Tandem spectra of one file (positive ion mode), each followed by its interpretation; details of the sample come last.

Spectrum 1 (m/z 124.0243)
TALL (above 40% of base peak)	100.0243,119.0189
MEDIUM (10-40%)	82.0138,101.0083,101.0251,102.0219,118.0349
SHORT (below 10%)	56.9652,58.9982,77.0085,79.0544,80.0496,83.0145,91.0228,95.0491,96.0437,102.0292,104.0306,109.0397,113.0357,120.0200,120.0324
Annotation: Likely magnesium adduct ion: MgC4H6NO2+. This scan alone may not settle the call. Observed at 0.4 min.

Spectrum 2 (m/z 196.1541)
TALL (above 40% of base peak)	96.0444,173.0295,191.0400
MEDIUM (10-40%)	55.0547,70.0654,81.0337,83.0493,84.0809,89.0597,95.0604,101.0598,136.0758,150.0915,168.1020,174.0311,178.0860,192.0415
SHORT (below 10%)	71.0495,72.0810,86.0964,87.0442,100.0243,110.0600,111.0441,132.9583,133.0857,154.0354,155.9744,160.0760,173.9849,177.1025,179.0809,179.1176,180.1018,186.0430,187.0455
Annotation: Best ion formula, uncertain: C8H22NO4+. This scan alone may not settle the call. Observed at 0.4 min.

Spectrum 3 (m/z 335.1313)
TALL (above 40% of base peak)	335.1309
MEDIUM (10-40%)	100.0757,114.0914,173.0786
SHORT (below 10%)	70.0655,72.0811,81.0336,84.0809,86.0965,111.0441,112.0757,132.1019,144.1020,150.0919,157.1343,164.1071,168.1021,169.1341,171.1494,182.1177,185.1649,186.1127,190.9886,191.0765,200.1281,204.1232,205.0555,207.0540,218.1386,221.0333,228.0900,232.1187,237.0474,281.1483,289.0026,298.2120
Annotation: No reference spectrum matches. No confident formula. Precursor loses C6H10O5 to 173.0786. Low-mass fragments fit 171.1494 C9H19N2O+, 169.1341 C9H17N2O+, 157.1343 C8H17N2O+, 150.0919 C9H12NO+, 144.1020 C7H14NO2+, 132.1019 C6H14NO2+, 114.0914 C6H12NO+, 112.0757 C6H10NO+, 111.0441 C6H7O2+, 100.0757 C5H10NO+, 86.0965 C5H12N+, 84.0809 C5H10N+, 81.0336 C5H5O+, 72.0811 C4H10N+, 70.0655 C4H8N+. Observed at 0.4 min.

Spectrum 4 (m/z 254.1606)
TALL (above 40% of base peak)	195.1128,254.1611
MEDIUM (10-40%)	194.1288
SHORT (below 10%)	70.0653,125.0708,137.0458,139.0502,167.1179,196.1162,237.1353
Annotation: [M+H]+ of C11H19N5O2; a weak lead is Verpacamide A, NC(N)=NCCCC1NC(=O)C2CCCN2C1=O or something close to it. Likely class: Carboxylic acids and derivatives. Observed at 0.4 min.
Chance of each structure for C11H19N5O2 [M+H]+: Verpacamide A, NC(N)=NCCCC1NC(=O)C2CCCN2C1=O (0.59); something else (0.41)
Peaks: 137.0458 = C5H5N4O+; 167.1179 = C9H15N2O+ (C2H5N3O lost); 194.1288 = C10H16N3O+ (CH4N2O lost); 195.1128 = C10H15N2O2+ (CH5N3 lost); 237.1353 = C11H17N4O2+ (NH3 lost); 254.1611 = precursor

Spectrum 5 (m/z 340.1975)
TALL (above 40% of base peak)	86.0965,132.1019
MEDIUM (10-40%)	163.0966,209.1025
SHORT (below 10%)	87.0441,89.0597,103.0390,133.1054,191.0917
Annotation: Best ion formula, uncertain: C14H30NO8+. Observed at 0.4 min.
Peaks: 86.0965 = C5H12N+; 87.0441 = C4H7O2+; 103.0390 = C4H7O3+; 132.1019 = C6H14NO2+; 163.0966 = C7H15O4+; 191.0917 = C8H15O5+; 209.1025 = C8H17O6+

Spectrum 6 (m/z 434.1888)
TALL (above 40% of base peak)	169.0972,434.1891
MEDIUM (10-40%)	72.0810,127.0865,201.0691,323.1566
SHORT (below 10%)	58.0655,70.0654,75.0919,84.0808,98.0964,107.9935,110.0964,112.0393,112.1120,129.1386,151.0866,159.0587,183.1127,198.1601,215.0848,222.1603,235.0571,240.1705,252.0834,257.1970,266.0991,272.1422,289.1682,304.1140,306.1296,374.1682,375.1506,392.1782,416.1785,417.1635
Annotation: Likely formula C17H31N5O4S2 ([M+H]+, ion C17H32N5O4S2+). Observed at 0.4 min.
Peaks: 58.0655 = C3H8N+; 70.0654 = C4H8N+; 72.0810 = C4H10N+; 75.0919 = C3H11N2+; 84.0808 = C5H10N+; 98.0964 = C6H12N+; 107.9935 = C2H6NS2+; 110.0964 = C7H12N+; 112.0393 = C5H6NO2+; 112.1120 = C7H14N+; 127.0865 = C6H11N2O+; 129.1386 = C7H17N2+; 151.0866 = C8H11N2O+; 159.0587 = C6H11N2OS+; 169.0972 = C8H13N2O2+; 183.1127 = C9H15N2O2+; 198.1601 = C10H20N3O+; 222.1603 = C12H20N3O+; 240.1705 = C12H22N3O2+; 257.1970 = C12H25N4O2+; 266.0991 = C9H20N3O2S2+; 272.1422 = C12H22N3O2S+; 289.1682 = C12H25N4O2S+; 304.1140 = C12H22N3O2S2+; 306.1296 = C12H24N3O2S2+; 323.1566 = C12H27N4O2S2+; 374.1682 = C15H28N5O2S2+ (C2H4O2 lost); 375.1506 = C15H27N4O3S2+ (C2H5NO lost); 392.1782 = C15H30N5O3S2+ (C2H2O lost); 416.1785 = C17H30N5O3S2+ (H2O lost); 417.1635 = C17H29N4O4S2+ (NH3 lost); 434.1891 = precursor

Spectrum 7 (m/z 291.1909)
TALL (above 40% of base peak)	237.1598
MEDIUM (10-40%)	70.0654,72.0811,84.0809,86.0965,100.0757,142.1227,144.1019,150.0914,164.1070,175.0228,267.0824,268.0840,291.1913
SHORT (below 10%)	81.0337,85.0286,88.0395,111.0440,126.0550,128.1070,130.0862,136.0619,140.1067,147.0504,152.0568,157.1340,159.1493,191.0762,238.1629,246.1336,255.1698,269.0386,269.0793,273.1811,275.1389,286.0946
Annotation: Likely formula C13H26N2O5 ([M+H]+, ion C13H27N2O5+). This scan alone may not settle the call. Observed at 0.4 min.
Peaks: 70.0654 = C4H8N+; 72.0811 = C4H10N+; 81.0337 = C5H5O+; 84.0809 = C5H10N+; 85.0286 = C4H5O2+; 86.0965 = C5H12N+; 88.0395 = C3H6NO2+; 100.0757 = C5H10NO+; 111.0440 = C6H7O2+; 126.0550 = C6H8NO2+; 128.1070 = C7H14NO+; 130.0862 = C6H12NO2+; 140.1067 = C8H14NO+; 142.1227 = C8H16NO+; 144.1019 = C7H14NO2+; 150.0914 = C9H12NO+; 157.1340 = C8H17N2O+; 159.1493 = C8H19N2O+; 164.1070 = C10H14NO+; 237.1598 = C13H21N2O2+ (3 H2O lost); 246.1336 = C11H20NO5+ (C2H7N lost); 255.1698 = C13H23N2O3+ (2 H2O lost); 291.1913 = precursor

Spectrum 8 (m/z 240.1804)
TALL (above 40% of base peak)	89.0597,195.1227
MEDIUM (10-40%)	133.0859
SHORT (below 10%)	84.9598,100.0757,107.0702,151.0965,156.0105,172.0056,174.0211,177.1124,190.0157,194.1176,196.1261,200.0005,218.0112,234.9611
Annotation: Likely 3,6,9,12-Tetraoxatetradecan-1-ol, CCOCCOCCOCCOCCO (C10H22O5, [M+NH4]+). Likely class: Organooxygen compounds. Observed at 0.5 min.
Chance of each structure for C10H22O5 [M+NH4]+: 3,6,9,12-Tetraoxatetradecan-1-ol, CCOCCOCCOCCOCCO (0.71); something else (0.29)
Peaks: 89.0597 = C4H9O2+; 107.0702 = C4H11O3+ (*OCCOCCO); 151.0965 = C6H15O4+ (*OCCOCCOCCO); 177.1124 = C8H17O4+ (C2H9NO lost); 195.1227 = C8H19O5+ (C2H7N lost)

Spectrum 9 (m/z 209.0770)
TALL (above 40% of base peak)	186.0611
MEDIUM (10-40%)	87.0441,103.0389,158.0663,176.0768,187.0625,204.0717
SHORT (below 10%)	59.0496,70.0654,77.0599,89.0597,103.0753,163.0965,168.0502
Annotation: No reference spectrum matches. No confident formula. Low-mass fragments fit 103.0389 C4H7O3+, 89.0597 C4H9O2+, 87.0441 C4H7O2+, 59.0496 C3H7O+. Observed at 0.5 min.

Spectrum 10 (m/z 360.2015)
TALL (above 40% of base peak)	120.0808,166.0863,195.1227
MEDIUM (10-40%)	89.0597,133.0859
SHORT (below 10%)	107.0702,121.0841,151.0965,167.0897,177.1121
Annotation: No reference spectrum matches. Ranked ion formulas (unconfirmed): C17H30NO7+ (90% of fragment height). Assuming C17H30NO7+: peaks explained: 195.1227 C8H19O5+, 177.1121 C8H17O4+, 166.0863 C9H12NO2+, 89.0597 C4H9O2+. Observed at 0.5 min.

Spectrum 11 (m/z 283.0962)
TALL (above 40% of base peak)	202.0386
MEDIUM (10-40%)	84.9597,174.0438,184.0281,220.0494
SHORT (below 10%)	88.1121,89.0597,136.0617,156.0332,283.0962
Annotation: Likely calcium adduct ion: CaC11H19N2O4+. Observed at 0.5 min.

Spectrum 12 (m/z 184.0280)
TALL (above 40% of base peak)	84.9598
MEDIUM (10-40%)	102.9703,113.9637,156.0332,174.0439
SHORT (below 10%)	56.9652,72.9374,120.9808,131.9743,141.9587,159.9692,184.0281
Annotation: Likely inorganic or metal-containing ion. Observed at 0.5 min.

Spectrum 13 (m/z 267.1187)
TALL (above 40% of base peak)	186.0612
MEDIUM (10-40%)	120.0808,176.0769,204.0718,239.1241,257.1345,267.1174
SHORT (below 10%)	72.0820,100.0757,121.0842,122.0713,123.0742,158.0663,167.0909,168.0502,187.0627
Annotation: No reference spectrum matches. No confident formula. Precursor loses CO to 239.1241. Low-mass fragments fit 122.0713 C6H8N3+. Observed at 0.5 min.

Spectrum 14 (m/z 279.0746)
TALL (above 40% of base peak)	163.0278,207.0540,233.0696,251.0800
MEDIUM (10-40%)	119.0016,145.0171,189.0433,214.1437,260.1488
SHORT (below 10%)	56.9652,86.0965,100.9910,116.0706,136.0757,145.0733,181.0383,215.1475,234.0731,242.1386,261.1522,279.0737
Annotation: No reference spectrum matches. No confident formula. Precursor loses CO to 251.0800, CH2O2 to 233.0696. Observed at 0.5 min.

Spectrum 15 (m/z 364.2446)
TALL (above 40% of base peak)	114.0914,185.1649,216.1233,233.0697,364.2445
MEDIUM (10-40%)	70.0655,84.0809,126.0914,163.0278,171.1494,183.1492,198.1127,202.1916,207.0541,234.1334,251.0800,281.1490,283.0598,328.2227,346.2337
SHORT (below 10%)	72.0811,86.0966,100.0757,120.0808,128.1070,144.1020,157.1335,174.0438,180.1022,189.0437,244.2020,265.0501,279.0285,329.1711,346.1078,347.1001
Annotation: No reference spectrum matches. Ranked ion formulas (unconfirmed): C16H34N3O6+ (73% of fragment height). The first would be C16H33N3O6 as [M+H]+. Assuming C16H34N3O6+: peaks explained: 346.2337 C16H32N3O5+, 328.2227 C16H30N3O4+, 244.2020 C12H26N3O2+, 234.1334 C10H20NO5+, 216.1233 C10H18NO4+, 202.1916 C10H24N3O+, 198.1127 C10H16NO3+, 185.1649 C10H21N2O+, 183.1492 C10H19N2O+, 180.1022 C10H14NO2+, 171.1494 C9H19N2O+, 157.1335 C8H17N2O+, 144.1020 C7H14NO2+, 128.1070 C7H14NO+, 126.0914 C7H12NO+, 120.0808 C8H10N+, 114.0914 C6H12NO+, 100.0757 C5H10NO+, 86.0966 C5H12N+, 84.0809 C5H10N+, 72.0811 C4H10N+, 70.0655 C4H8N+. Precursor loses H2O to 346.2337, 2 H2O to 328.2227, C6H10O5 to 202.1916. Observed at 0.5 min.

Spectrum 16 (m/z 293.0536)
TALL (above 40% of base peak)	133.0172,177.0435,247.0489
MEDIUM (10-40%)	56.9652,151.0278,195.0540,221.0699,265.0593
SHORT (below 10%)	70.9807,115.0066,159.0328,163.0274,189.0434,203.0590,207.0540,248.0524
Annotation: Likely calcium adduct ion: CaC9H17O8+. Observed at 0.5 min.

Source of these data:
Species: Homo sapiens
Instrument: Q Exactive
Study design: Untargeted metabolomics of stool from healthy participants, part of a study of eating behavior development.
Extract: ethanol-water (9:1)
Material: stool
Clinical group: healthy
Method: C18 RP-UHPLC, Q Exactive, positive mode
Dataset: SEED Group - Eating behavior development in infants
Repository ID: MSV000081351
